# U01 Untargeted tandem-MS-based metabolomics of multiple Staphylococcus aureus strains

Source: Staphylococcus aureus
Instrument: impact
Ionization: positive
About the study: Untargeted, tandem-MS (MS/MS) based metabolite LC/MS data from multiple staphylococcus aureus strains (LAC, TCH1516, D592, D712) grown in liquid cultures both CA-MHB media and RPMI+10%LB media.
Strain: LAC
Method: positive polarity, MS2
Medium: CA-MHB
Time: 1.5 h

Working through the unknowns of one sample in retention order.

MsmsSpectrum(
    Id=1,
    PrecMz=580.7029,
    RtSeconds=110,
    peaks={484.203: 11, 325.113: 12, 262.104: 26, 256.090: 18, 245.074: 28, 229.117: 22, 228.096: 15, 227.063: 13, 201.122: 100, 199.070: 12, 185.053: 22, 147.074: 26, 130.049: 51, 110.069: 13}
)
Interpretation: Fragments with one fitting formula: 147.074 C5H11N2O3+, 130.049 C5H8NO3+.

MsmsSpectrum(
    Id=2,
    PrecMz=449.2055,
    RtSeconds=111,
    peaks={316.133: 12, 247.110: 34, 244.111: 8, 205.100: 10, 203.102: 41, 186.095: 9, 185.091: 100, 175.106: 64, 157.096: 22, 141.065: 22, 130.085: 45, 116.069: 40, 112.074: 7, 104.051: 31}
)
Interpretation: [M+H]+ of C18H32N4O7S; a weak lead is CSCCC(NC(=O)C(NC(=O)C(N)C(C)O)C(C)O)C(=O)N1CCCC1C(=O)O or something close to it. Class: Carboxylic acids and derivatives.
Annotated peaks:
- m/z 130.085 C6H12NO2+
- m/z 141.065 C6H9N2O2+
- m/z 157.096 C7H13N2O2+
- m/z 175.106 C7H15N2O3+
- m/z 185.091 C8H13N2O3+
- m/z 203.102 C8H15N2O4+
- m/z 247.110 C10H19N2O3S+
- m/z 316.133 C13H22N3O4S+
Candidates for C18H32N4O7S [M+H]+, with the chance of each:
- CSCCC(NC(=O)C(NC(=O)C(N)C(C)O)C(C)O)C(=O)N1CCCC1C(=O)O (0.60)
- none of these (0.40)

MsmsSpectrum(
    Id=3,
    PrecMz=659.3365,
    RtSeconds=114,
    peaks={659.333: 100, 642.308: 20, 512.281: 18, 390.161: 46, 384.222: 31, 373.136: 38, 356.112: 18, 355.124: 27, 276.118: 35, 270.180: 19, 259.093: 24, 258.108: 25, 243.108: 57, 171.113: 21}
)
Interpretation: C27H47N8O11+; most likely C27H46N8O11 as [M+H]+. No structure assigned.
Annotated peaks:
- m/z 171.113 C8H15N2O2+
- m/z 270.180 C13H24N3O3+
- m/z 373.136 C14H21N4O8+
- m/z 642.308 C27H44N7O11+
- m/z 659.333 C27H47N8O11+ precursor
Candidates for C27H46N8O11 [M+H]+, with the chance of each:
- CCC(C)C(N)C(=O)NCC(=O)NC(C(=O)NC(CC(N)=O)C(=O)NC(CCC(N)=O)C(=O)NC(CCC(=O)O)C(=O)O)C(C)C (in silico) (0.16)
- none of these (0.84)
